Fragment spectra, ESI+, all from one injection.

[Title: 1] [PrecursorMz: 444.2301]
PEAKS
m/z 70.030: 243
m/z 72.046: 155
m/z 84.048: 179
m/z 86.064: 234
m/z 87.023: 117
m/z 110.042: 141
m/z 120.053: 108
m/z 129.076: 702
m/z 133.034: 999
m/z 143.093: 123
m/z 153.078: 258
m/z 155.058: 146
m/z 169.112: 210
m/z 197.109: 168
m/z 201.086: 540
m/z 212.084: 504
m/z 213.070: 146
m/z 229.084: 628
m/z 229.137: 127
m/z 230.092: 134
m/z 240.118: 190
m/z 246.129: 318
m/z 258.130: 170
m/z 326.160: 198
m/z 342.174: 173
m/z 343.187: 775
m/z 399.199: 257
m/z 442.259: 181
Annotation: Low-mass fragments fit 143.093 C5H11N4O+. No formula scored well. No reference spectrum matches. Eluted at 2.6 min.

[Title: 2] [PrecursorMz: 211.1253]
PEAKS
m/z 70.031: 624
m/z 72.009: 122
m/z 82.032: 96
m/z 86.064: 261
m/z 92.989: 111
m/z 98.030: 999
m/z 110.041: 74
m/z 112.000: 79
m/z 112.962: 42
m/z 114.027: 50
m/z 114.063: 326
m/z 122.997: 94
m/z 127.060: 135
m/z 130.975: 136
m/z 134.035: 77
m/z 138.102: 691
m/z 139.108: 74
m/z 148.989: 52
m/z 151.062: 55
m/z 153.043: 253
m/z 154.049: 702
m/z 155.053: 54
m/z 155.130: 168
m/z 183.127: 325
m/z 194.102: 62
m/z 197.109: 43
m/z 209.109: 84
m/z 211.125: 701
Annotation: No formula scored well. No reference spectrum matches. Eluted at 4.0 min.

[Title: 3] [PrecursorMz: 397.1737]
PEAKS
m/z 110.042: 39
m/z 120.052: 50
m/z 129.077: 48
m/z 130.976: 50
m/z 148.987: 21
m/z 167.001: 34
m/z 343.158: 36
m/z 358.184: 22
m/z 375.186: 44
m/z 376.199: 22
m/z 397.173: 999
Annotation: Tentative composition C20H26N2NaO5+. A better scan would help confirm this. Eluted at 4.6 min.

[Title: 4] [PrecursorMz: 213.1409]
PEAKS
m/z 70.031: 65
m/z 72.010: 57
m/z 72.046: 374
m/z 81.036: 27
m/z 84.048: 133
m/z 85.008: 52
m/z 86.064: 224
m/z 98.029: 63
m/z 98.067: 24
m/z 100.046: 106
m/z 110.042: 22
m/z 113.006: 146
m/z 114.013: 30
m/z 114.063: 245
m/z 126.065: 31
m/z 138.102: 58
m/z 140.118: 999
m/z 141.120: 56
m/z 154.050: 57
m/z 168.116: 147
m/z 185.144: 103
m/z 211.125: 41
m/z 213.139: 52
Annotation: No formula scored well. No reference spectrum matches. Eluted at 3.0 min.

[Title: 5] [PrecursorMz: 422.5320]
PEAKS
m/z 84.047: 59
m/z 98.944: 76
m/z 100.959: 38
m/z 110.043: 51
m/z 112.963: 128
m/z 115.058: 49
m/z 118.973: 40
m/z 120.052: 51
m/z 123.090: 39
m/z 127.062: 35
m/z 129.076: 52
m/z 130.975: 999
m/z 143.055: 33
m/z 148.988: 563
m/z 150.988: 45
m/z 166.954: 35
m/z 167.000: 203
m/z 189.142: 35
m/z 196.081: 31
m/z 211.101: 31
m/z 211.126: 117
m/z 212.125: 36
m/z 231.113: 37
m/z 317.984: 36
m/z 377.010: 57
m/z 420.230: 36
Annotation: Reads as inorganic or metal-containing ion. Estimated probability 0.80. Eluted at 4.1 min.

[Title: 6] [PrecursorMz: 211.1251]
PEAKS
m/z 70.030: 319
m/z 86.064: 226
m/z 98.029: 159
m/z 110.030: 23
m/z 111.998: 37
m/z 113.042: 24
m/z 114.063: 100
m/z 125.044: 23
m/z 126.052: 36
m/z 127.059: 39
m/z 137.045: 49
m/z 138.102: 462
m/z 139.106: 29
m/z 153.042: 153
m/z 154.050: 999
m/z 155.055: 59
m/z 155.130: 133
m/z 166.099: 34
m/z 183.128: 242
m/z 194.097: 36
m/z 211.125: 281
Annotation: No formula scored well. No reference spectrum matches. Eluted at 2.6 min.

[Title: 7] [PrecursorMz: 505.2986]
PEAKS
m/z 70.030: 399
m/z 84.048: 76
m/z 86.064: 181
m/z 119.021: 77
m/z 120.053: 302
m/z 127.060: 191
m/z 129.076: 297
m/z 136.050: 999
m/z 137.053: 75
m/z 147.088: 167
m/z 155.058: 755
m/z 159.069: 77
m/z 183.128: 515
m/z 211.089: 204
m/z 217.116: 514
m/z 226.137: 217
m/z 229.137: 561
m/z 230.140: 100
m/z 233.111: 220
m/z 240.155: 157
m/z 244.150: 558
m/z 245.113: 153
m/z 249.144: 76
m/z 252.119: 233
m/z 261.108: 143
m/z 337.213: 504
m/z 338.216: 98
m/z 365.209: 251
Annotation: Low-mass fragments fit 136.050 C6H6N3O+. No formula scored well. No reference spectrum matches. Eluted at 3.0 min.

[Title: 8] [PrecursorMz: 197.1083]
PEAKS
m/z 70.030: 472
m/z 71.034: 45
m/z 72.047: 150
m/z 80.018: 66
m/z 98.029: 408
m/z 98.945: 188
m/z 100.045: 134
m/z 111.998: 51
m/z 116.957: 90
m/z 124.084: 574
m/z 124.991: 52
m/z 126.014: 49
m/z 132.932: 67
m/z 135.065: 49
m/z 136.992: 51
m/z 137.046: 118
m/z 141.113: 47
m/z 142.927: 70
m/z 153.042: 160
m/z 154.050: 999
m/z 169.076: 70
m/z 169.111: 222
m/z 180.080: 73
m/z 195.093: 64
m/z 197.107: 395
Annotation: No formula scored well. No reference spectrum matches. Eluted at 4.5 min.

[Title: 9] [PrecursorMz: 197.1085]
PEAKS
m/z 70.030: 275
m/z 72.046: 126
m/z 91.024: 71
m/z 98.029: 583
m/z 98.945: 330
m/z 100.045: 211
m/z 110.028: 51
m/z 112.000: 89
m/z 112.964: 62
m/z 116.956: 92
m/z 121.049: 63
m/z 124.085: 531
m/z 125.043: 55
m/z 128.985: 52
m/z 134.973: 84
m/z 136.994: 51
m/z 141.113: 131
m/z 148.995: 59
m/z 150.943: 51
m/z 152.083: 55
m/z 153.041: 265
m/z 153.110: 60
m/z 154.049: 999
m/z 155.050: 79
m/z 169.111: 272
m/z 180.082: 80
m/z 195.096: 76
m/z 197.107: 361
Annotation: No formula scored well. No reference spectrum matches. Eluted at 3.9 min.

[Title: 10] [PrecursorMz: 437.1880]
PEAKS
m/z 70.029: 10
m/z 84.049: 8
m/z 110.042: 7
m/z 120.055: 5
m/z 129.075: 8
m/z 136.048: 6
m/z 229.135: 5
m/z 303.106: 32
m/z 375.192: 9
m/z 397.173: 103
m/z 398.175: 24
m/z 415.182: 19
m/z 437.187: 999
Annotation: Low-mass fragments fit 70.029 C3H4NO+. No formula scored well. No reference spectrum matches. Eluted at 4.6 min.

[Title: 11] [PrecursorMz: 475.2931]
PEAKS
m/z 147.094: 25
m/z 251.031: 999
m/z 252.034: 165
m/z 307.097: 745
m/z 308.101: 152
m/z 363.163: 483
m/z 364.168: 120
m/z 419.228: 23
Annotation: Tentative composition C26H35N8O+. Another ion of the same compound would help confirm this. Some main peaks are unassigned, so the spectrum may be mixed. Eluted at 5.7 min.

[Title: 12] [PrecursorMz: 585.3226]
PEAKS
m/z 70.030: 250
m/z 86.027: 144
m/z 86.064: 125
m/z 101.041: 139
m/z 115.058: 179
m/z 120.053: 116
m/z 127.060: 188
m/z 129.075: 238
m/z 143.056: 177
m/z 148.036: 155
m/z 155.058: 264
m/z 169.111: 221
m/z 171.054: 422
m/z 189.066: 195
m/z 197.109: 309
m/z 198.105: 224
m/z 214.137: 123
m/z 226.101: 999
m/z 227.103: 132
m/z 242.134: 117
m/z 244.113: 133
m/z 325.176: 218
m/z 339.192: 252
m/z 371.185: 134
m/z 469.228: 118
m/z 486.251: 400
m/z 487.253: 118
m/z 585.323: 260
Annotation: No formula scored well. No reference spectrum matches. Eluted at 2.6 min.

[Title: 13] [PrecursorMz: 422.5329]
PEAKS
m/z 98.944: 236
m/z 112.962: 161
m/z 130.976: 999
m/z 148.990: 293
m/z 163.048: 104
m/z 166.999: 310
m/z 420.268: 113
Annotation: Reads as inorganic or metal-containing ion. Estimated probability 0.80. Eluted at 5.5 min.

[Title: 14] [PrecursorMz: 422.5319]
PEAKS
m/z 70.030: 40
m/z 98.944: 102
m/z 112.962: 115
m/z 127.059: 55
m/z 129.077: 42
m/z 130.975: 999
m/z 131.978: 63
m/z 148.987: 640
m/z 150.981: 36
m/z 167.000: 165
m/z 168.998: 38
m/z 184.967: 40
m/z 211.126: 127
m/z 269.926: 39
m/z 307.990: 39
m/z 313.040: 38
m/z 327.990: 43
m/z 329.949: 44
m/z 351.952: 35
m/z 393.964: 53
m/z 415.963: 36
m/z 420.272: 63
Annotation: Reads as inorganic or metal-containing ion. Estimated probability 0.80. Eluted at 4.8 min.

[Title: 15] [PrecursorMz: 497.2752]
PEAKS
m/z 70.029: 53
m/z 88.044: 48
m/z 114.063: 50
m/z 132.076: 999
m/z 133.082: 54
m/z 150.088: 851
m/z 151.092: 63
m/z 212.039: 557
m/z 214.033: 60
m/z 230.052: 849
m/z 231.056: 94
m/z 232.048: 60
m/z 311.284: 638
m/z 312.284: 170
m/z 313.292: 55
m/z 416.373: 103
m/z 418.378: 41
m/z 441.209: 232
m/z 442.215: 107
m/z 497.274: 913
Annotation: Tentative composition C27H37N4O5+. A better scan would help confirm this. Eluted at 5.7 min.

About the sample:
Study organism: Skin microbe isolates
MS platform: impact HD
Material: culture extract of skin isolate
Medium: TSB
Extract: SPE HLB, 100% MeOH elution
Setting: human skin isolate
Data set: Human Skin Microbiome Isolates
Accession: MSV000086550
